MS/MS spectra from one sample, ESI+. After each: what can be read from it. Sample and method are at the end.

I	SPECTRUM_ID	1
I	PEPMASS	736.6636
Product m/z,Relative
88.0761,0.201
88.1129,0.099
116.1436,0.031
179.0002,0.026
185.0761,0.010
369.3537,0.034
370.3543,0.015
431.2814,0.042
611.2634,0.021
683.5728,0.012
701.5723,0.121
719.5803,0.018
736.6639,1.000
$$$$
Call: Fragments with one fitting formula: 116.1436 C7H18N+, 88.1129 C5H14N+, 88.0761 C4H10NO+. No formula scored well. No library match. RT = 640 s

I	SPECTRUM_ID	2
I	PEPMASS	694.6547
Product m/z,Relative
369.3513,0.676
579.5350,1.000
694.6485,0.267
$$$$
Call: Tentative composition C47H84NO2+. This scan alone may not settle the call. RT = 657 s

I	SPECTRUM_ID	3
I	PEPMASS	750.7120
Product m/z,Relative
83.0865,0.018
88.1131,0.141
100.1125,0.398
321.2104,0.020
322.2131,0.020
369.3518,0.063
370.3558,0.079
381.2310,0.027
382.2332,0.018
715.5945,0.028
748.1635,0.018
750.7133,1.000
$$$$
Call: Fragments with one fitting formula: 100.1125 C6H14N+, 88.1131 C5H14N+. No formula scored well. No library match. RT = 655 s

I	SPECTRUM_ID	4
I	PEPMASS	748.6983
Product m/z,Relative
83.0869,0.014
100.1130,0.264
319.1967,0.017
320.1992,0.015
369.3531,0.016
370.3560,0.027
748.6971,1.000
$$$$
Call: Tentative composition C51H90NO2+. (p = 0.43). RT = 640 s

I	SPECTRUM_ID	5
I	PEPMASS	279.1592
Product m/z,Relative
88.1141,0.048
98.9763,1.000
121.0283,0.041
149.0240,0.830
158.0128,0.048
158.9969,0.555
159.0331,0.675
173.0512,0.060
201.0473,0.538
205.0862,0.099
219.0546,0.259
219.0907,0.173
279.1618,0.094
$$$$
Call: Likely calcium adduct ion: CaC10H27N2O4+. (p = 0.73). RT = 660 s

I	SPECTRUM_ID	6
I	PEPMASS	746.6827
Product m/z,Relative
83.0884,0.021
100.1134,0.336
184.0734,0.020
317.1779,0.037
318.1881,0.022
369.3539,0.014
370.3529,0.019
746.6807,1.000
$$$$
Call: Tentative composition C51H88NO2+. This scan alone may not settle the call. RT = 626 s

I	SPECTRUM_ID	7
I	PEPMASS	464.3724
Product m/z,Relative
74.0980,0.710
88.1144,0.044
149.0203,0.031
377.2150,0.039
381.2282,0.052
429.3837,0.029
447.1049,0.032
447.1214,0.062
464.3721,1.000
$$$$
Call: The ion is C28H50NO4+. This scan alone may not settle the call. RT = 678 s

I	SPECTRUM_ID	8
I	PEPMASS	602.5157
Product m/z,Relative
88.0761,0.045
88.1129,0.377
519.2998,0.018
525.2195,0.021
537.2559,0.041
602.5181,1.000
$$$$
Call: Fragments with one fitting formula: 88.1129 C5H14N+, 88.0761 C4H10NO+. Tentative formulas, best first: C38H68NO4+ 0.37. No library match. RT = 691 s

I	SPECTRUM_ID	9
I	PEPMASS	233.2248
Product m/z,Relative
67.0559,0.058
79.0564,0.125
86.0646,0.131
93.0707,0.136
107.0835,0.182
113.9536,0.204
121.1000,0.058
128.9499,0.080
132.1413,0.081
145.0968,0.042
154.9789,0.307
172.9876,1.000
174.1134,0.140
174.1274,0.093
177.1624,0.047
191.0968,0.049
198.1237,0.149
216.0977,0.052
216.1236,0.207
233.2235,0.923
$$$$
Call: No formula scored well. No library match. RT = 639 s

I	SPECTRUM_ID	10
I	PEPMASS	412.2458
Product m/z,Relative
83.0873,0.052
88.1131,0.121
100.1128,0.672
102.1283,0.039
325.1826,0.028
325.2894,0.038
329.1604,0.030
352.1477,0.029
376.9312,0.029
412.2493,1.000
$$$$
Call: Fragments with one fitting formula: 102.1283 C6H16N+, 100.1128 C6H14N+, 88.1131 C5H14N+. Tentative formulas, best first: C18H39NO7P+ 0.30. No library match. RT = 696 s

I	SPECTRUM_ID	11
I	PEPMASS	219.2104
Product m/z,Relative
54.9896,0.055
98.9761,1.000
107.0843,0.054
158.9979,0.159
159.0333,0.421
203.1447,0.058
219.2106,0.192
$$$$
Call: Tentative composition C16H27+. This scan alone may not settle the call. Much of the strong signal is not assigned to this ion. RT = 652 s

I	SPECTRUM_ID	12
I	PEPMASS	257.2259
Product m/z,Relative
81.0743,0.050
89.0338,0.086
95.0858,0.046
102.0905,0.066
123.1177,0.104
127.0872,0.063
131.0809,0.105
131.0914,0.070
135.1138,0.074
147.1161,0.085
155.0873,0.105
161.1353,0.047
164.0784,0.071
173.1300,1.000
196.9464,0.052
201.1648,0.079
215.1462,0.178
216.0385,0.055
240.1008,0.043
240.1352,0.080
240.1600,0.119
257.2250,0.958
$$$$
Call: Fragments with one fitting formula: 123.1177 C9H15+. No formula scored well. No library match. RT = 639 s

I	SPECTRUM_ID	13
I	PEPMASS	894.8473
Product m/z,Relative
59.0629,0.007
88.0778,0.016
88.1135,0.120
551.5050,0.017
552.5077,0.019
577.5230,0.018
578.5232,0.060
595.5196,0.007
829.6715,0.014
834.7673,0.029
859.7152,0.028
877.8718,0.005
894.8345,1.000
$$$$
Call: Tentative composition C56H112NO6+. This scan alone may not settle the call. RT = 629 s

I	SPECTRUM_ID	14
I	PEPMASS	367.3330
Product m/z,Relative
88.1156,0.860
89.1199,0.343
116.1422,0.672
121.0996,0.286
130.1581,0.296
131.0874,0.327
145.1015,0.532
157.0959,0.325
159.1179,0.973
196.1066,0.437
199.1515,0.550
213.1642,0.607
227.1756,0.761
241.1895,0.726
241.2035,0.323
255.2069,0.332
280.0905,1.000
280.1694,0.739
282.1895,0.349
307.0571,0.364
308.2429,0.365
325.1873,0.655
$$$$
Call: Fragments with one fitting formula: 159.1179 C12H15+, 145.1015 C11H13+. No formula scored well. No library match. RT = 629 s

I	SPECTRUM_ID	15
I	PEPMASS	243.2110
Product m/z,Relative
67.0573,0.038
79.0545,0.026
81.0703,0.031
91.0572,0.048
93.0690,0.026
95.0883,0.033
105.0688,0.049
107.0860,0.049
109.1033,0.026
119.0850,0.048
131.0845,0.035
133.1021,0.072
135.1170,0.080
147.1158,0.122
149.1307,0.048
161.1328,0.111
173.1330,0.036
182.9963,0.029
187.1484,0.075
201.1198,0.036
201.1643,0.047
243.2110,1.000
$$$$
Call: Losses from the precursor: C3H6 to 201.1643, C4H8 to 187.1484. Assigned ions: 187.1484 C14H19+, 161.1328 C12H17+, 135.1170 C10H15+, 133.1021 C10H13+. The ion is C18H27+. RT = 652 s

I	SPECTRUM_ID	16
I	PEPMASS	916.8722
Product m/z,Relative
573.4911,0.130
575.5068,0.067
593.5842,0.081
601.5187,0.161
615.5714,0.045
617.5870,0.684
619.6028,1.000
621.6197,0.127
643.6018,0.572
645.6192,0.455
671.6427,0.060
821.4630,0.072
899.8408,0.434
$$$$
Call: Fragments: 643.6018 C43H79O3+, 619.6028 C41H79O3+, 617.5870 C41H77O3+. Tentative composition C59H114NO5+. RT = 672 s

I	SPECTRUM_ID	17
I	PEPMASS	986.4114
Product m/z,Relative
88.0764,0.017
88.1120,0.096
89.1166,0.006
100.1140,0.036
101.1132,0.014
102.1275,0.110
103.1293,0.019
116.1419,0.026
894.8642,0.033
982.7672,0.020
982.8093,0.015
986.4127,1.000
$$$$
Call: Fragments with one fitting formula: 102.1275 C6H16N+, 88.1120 C5H14N+, 88.0764 C4H10NO+. No formula scored well. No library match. RT = 625 s

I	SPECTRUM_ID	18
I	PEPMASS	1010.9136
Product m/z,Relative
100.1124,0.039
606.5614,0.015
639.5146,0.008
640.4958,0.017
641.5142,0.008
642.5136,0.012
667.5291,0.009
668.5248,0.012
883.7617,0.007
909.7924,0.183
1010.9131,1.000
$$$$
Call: Tentative composition C65H120NO6+. This scan alone may not settle the call. (p = 0.71). RT = 643 s

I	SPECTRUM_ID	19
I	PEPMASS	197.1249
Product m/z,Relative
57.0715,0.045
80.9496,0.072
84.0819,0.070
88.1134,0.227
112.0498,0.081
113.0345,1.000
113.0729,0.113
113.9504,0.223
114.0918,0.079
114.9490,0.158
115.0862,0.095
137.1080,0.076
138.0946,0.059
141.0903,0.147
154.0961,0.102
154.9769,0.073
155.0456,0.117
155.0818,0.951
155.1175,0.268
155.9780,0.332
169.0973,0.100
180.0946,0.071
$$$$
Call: Fragments with one fitting formula: 115.0862 C5H11N2O+, 114.0918 C6H12NO+. No formula scored well. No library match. RT = 734 s

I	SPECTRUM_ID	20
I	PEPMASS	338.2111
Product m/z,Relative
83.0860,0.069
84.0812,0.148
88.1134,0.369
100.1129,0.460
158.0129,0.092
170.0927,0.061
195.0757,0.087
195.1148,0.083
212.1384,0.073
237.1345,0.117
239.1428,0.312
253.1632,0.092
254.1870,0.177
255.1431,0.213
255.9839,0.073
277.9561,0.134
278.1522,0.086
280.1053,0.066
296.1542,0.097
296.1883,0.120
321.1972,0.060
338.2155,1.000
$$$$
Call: Fragments with one fitting formula: 100.1129 C6H14N+, 84.0812 C5H10N+, 83.0860 C6H11+. No formula scored well. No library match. RT = 695 s

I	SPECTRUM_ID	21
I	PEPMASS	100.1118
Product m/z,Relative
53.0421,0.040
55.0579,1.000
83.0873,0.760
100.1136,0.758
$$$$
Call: The ion is C6H14N+. This scan alone may not settle the call. RT = 670 s

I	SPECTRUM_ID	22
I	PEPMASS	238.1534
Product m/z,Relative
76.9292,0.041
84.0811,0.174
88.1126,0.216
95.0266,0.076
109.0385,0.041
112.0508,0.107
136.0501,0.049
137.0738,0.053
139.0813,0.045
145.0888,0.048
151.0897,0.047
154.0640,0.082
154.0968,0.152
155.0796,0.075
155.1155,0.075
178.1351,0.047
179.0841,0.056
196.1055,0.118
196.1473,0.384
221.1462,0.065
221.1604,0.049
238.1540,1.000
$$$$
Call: Fragments with one fitting formula: 112.0508 C4H6N3O+, 88.1126 C5H14N+, 84.0811 C5H10N+. No formula scored well. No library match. RT = 688 s

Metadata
Run type: pooled QC
Method: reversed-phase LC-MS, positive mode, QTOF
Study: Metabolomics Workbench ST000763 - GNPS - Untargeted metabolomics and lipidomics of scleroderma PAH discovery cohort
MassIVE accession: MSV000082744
